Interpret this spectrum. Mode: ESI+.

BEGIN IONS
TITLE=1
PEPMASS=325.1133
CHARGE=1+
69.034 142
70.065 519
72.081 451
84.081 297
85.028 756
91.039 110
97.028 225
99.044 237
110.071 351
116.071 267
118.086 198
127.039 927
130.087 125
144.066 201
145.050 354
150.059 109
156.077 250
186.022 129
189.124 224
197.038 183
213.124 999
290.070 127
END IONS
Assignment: Losses from the precursor: C6H12O6 to 145.050. Low-mass fragments fit 156.077 C6H10N3O2+, 145.050 C6H9O4+, 144.066 C6H10NO3+, 130.087 C6H12NO2+, 127.039 C6H7O3+, 118.086 C5H12NO2+, 116.071 C5H10NO2+, 110.071 C5H8N3+, 99.044 C5H7O2+, 97.028 C5H5O2+, 91.039 C3H7O3+, 85.028 C4H5O2+, 84.081 C5H10N+, 72.081 C4H10N+, 70.065 C4H8N+, 69.034 C4H5O+. RT 19 s.

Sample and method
Organism or sample type: Homo sapiens
Instrument: Q Exactive
Preparation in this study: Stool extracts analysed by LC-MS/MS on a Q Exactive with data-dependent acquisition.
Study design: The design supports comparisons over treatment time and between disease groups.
Run details: material: feces; clinical group: Crohn's disease; time: week 0
Data set: Untargeted Metabolomics Samples UCSD
